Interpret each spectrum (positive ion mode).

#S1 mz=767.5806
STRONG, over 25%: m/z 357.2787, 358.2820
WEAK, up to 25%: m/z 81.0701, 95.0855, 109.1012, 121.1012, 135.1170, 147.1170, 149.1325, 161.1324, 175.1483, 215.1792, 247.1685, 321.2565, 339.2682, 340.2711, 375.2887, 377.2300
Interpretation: Tentatively CC(CCC(=O)OC1CCC2(C)C(CCC3C2CC(O)C2(C)C(C(C)CCC(=O)O)CCC32)C1)C1CCC2C3CCC4CC(O)CCC4(C)C3CC(O)C12C or a related isomer (C48H78O7, [M+H]+). Likely class: Steroids and steroid derivatives. Confidence 0.51. RT 4.8 min.

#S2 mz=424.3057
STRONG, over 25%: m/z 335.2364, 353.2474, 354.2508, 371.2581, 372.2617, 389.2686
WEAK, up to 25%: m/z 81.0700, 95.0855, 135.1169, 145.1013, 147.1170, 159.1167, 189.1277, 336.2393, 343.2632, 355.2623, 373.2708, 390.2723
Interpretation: Neutral losses: H2O + NH3 to 389.2686. [M+NH4]+ of C24H38O5; probably CC(CCC(=O)O)C1CCC2C3C(=O)C(O)C4CC(O)CCC4(C)C3CCC12C or a near isomer. Likely class: Steroids and steroid derivatives. Confidence 0.74. RT 4.3 min.
Ranked candidates for C24H38O5 [M+NH4]+: CC(CCC(=O)O)C1CCC2C3C(=O)C(O)C4CC(O)CCC4(C)C3CCC12C 14% | not listed 86%

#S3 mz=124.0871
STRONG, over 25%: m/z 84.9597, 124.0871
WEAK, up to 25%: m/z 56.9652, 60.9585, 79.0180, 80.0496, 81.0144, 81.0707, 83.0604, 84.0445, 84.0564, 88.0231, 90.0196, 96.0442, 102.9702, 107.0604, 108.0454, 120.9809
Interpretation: Tentative composition C6H10N3+. Another ion of the same compound would help confirm this. RT 4.6 min.

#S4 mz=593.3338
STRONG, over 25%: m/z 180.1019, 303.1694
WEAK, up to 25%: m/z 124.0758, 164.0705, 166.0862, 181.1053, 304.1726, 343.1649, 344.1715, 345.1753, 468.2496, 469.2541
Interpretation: Assigned ions: 343.1649 C19H23N2O4+, 303.1694 C17H23N2O3+, 180.1019 C10H14NO2+, 124.0758 C7H10NO+. [M+H]+ of C33H44N4O6; best candidate, uncertain: Urobilinogen, CCC1=C(C)C(Cc2[nH]c(Cc3[nH]c(CC4NC(=O)C(C)=C4CC)c(C)c3CCC(=O)O)c(CCC(=O)O)c2C)NC1=O. Likely class: Tetrapyrroles and derivatives. Confidence 0.65. RT 4.4 min.
Ranked candidates for C33H44N4O6 [M+H]+: Urobilinogen, CCC1=C(C)C(Cc2[nH]c(Cc3[nH]c(CC4NC(=O)C(C)=C4CC)c(C)c3CCC(=O)O)c(CCC(=O)O)c2C)NC1=O 65% | CCC1=C(C)C(Cc2[nH]c(Cc3[nH]c(CC4NC(=O)C(CC)=C4C)c(C)c3CCC(=O)O)c(CCC(=O)O)c2C)NC1=O 6% | not listed 29%

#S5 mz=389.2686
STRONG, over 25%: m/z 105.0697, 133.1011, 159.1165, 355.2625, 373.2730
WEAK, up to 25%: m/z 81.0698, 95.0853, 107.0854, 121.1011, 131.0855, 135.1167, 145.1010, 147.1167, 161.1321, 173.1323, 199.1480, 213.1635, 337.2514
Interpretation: Composition C24H37O4+; not identified further. Likely class: Steroids and steroid derivatives. May be an in-source fragment. Confidence 0.99. RT 4.1 min.

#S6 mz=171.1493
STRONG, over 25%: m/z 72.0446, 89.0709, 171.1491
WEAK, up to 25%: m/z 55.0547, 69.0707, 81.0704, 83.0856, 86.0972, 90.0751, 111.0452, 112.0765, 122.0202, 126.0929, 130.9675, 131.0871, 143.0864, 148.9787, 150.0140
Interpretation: C9H19N2O+; most likely C9H18N2O as [M+H]+. No structure assigned. Confidence 0.87. RT 4.8 min.
Ranked candidates for C9H18N2O [M+H]+: 3-Cyclohexyl-1,1-dimethylurea, CN(C)C(=O)NC1CCCCC1 16% | not listed 84%

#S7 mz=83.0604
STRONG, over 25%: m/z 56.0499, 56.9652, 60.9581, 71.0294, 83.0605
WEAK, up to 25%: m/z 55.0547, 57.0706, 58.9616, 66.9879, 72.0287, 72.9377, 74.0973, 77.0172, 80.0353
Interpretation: Neutral losses: HCN to 56.0499. [M+H]+ of C4H6N2; best candidate, uncertain: Fomepizole, Cc1cn[nH]c1. RT 4.7 min.

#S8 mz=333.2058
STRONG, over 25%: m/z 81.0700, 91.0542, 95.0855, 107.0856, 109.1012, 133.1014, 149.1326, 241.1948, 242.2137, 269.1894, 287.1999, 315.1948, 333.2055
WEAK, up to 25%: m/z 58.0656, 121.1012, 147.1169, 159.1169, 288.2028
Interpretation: Neutral losses: H2O to 315.1948, CH2O2 to 287.1999, CH2O2 + H2O to 269.1894. Assigned ions: 315.1948 C20H27O3+, 287.1999 C19H27O2+, 269.1894 C19H25O+, 241.1948 C18H25+, 107.0856 C8H11+, 91.0542 C7H7+. C20H29O4+; most likely C20H28O4 as [M+H]+. No structure assigned. Confidence 0.82. RT 3.9 min.

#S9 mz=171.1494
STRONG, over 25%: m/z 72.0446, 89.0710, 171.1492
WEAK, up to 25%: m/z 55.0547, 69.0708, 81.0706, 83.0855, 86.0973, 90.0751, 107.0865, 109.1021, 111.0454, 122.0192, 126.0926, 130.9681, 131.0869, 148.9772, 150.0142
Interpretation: [M+H]+ of C9H18N2O; best candidate, uncertain: 3-Cyclohexyl-1,1-dimethylurea, CN(C)C(=O)NC1CCCCC1. Confidence 0.62. RT 4.4 min.
Ranked candidates for C9H18N2O [M+H]+: 3-Cyclohexyl-1,1-dimethylurea, CN(C)C(=O)NC1CCCCC1 62% | not listed 38%

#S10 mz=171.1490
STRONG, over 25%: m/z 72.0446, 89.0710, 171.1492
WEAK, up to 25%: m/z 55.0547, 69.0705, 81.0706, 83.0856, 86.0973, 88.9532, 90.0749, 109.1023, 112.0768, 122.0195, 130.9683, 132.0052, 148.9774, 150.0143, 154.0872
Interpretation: Assigned ions: 89.0710 C3H9N2O+, 83.0856 C6H11+, 72.0446 C3H6NO+, 55.0547 C4H7+. [M+H]+ of C9H18N2O; best candidate, uncertain: 3-Cyclohexyl-1,1-dimethylurea, CN(C)C(=O)NC1CCCCC1. Likely class: Organic carbonic acids and derivatives. Confidence 0.62. RT 4.6 min.
Ranked candidates for C9H18N2O [M+H]+: 3-Cyclohexyl-1,1-dimethylurea, CN(C)C(=O)NC1CCCCC1 62% | not listed 38%

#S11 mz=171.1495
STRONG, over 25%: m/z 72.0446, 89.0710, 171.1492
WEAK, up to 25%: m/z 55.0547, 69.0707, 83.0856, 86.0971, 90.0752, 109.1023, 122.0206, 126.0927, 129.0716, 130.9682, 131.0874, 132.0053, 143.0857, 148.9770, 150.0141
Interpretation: [M+H]+ of C9H18N2O; best candidate, uncertain: 3-Cyclohexyl-1,1-dimethylurea, CN(C)C(=O)NC1CCCCC1. Confidence 0.62. RT 3.7 min.
Ranked candidates for C9H18N2O [M+H]+: 3-Cyclohexyl-1,1-dimethylurea, CN(C)C(=O)NC1CCCCC1 62% | not listed 38%

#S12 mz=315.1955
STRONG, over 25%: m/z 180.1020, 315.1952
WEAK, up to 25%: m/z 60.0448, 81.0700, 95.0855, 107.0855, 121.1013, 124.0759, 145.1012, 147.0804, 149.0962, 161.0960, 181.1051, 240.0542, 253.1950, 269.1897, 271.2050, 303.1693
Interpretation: Neutral losses: CH2O2 to 269.1897. Main product ions: 269.1897 C19H25O+, 253.1950 C19H25+. Composition C20H27O3+; not identified further. Some main peaks are unassigned, so the spectrum may be mixed. RT 4.5 min.

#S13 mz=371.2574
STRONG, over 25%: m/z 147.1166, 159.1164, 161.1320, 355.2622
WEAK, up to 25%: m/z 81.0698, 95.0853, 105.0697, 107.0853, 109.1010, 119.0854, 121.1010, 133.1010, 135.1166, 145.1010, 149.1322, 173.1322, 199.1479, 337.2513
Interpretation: Composition C24H35O3+; not identified further. Likely class: Steroids and steroid derivatives. Confidence 0.96. RT 4.1 min.

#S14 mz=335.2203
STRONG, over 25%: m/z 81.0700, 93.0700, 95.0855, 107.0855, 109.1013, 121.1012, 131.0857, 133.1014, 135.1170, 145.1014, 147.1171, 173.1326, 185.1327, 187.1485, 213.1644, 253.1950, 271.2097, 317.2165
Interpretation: C20H31O4+; most likely C20H30O4 as [M+H]+. No structure assigned. Confidence 0.88. RT 3.7 min.
Ranked candidates for C20H30O4 [M+H]+: C=CC1(C)CC(O)C2(CCC3C(C)(C(=O)O)CCCC3(C)C2=O)C1 12% | CC1(C(=O)O)CCCC2(C)C3CCC4CC3(CCC12)CC4C(=O)O 6% | CC(C)C1=CC23CCC4C(C)(C(=O)O)CCCC4(C)C2CC1OO3 5% | CC1C(=O)C23CCC4C(C)(C(=O)O)CCCC4(C)C2(O)CCC1C3 4% | Agathic acid, C=C1CCC2C(C)(C(=O)O)CCCC2(C)C1CCC(C)=CC(=O)O 3% | not listed 70%

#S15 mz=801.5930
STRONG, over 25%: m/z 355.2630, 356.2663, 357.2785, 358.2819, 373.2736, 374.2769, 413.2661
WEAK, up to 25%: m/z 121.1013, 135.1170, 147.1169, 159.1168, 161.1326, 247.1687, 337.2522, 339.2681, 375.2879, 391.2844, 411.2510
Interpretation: Low-mass fragments fit 161.1326 C12H17+, 159.1168 C12H15+, 147.1169 C11H15+, 135.1170 C10H15+, 121.1013 C9H13+. Formula: undetermined. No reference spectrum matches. RT 4.8 min.

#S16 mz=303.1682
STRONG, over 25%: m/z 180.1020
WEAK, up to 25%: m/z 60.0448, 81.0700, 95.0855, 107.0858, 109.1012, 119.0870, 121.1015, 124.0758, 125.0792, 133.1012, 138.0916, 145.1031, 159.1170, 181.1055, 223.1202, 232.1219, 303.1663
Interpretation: Tentative composition C17H23N2O3+. Confidence 0.53. RT 4.2 min.

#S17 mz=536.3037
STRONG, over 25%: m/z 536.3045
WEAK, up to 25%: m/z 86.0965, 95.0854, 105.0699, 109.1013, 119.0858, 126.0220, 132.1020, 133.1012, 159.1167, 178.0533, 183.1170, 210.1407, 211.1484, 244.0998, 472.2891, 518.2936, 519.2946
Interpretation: Neutral losses: H2O to 518.2936, CH2O2 + H2O to 472.2891. Tentative composition C27H47NNaO6S+. Another ion of the same compound would help confirm this. Confidence 0.52. RT 4.1 min.

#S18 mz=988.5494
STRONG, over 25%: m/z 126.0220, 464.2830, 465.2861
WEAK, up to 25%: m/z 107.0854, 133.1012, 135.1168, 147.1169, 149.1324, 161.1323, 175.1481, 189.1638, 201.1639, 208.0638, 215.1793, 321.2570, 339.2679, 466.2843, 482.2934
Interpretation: Low-mass fragments fit 161.1323 C12H17+, 149.1324 C11H17+, 147.1169 C11H15+, 135.1168 C10H15+. Formula: undetermined. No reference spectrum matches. RT 4.0 min.

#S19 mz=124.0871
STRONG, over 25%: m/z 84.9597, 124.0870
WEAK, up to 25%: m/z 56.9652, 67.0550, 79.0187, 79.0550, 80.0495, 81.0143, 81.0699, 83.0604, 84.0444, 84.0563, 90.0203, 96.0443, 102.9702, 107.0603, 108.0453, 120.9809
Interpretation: Peaks explained: 83.0604 C4H7N2+, 80.0495 C5H6N+. Tentative composition C6H10N3+. RT 4.3 min.

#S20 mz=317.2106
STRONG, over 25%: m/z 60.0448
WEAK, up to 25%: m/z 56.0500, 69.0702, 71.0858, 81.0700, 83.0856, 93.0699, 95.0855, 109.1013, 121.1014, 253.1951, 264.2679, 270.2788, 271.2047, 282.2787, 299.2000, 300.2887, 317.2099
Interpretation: Composition C18H30NaO3+; not identified further. Another ion of the same compound would help confirm this. Some main peaks are unassigned, so the spectrum may be mixed. RT 4.9 min.

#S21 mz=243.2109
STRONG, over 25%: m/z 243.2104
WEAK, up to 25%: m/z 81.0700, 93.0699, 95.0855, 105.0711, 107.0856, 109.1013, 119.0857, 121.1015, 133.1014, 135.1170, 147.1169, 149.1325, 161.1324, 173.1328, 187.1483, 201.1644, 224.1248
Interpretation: Neutral losses: C3H6 to 201.1644, C4H8 to 187.1483. Low-mass fragments fit 149.1325 C11H17+, 147.1169 C11H15+, 135.1170 C10H15+, 95.0855 C7H11+, 81.0700 C6H9+. Formula: undetermined. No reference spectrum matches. RT 4.7 min.

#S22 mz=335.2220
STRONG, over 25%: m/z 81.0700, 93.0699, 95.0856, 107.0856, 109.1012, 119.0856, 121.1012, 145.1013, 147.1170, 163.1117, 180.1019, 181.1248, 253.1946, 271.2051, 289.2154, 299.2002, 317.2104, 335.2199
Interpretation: Neutral losses: H2O to 317.2104, 2 H2O to 299.2002, CH2O2 to 289.2154, CH2O2 + H2O to 271.2051. Main product ions: 289.2154 C19H29O2+, 271.2051 C19H27O+, 163.1117 C11H15O+, 145.1013 C11H13+. C20H31O4+; most likely C20H30O4 as [M+H]+. No structure assigned. Confidence 0.82. RT 4.6 min.
Ranked candidates for C20H30O4 [M+H]+: C=CC1(C)CC(O)C2(CCC3C(C)(C(=O)O)CCCC3(C)C2=O)C1 39% | Agathic acid, C=C1CCC2C(C)(C(=O)O)CCCC2(C)C1CCC(C)=CC(=O)O 9% | CC1(C(=O)O)CCCC2(C)C1CCC13CC4CC(O)(CCC21)C3O4 4% | CC1(O)C(=O)C23CCC4C(C)(C(=O)O)CCCC4(C)C2CCC1C3 4% | not listed 44%

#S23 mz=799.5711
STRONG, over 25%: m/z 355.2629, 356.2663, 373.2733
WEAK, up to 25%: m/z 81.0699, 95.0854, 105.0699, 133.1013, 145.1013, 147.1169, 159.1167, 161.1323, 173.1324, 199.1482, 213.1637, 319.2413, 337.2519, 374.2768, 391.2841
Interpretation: Low-mass fragments fit 161.1323 C12H17+, 159.1167 C12H15+, 147.1169 C11H15+, 145.1013 C11H13+, 105.0699 C8H9+. Formula: undetermined. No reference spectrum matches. RT 4.2 min.

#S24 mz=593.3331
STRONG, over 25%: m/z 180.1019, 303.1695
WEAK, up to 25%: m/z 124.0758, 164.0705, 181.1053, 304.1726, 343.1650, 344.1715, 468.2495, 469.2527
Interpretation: [M+H]+ of C33H44N4O6; best candidate, uncertain: Urobilinogen, CCC1=C(C)C(Cc2[nH]c(Cc3[nH]c(CC4NC(=O)C(C)=C4CC)c(C)c3CCC(=O)O)c(CCC(=O)O)c2C)NC1=O. Likely class: Tetrapyrroles and derivatives. Confidence 0.65. RT 4.6 min.
Ranked candidates for C33H44N4O6 [M+H]+: Urobilinogen, CCC1=C(C)C(Cc2[nH]c(Cc3[nH]c(CC4NC(=O)C(C)=C4CC)c(C)c3CCC(=O)O)c(CCC(=O)O)c2C)NC1=O 65% | CCC1=C(C)C(Cc2[nH]c(Cc3[nH]c(CC4NC(=O)C(CC)=C4C)c(C)c3CCC(=O)O)c(CCC(=O)O)c2C)NC1=O 6% | not listed 29%

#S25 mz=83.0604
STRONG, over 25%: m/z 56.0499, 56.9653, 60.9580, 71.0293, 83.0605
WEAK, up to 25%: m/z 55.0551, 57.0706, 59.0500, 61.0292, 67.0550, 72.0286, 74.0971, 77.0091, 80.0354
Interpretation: Neutral losses: HCN to 56.0499. [M+H]+ of C4H6N2; best candidate, uncertain: Fomepizole, Cc1cn[nH]c1. RT 4.4 min.

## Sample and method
Source: Mus musculus
Mass spectrometer: Q-Exactive
Preparation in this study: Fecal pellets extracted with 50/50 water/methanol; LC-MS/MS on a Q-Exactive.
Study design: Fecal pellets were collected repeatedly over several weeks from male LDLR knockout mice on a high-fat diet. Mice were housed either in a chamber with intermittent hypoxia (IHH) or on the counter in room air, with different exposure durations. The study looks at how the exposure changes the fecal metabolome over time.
Sample metadata: genotype: LDLR knockout; cage: 5; time: collection 10; setting: In chamber; treatment: intermittent hypoxia (IHH); latitude and longitude as deposited: 32.84 N, 117.26 W; medium: high-fat diet; dose: 6 weeks; extract: 50/50 water/methanol; material: feces
Study: Mouse Fecal Metabolites
Keywords: Mouse, Fecal, Feces
Repository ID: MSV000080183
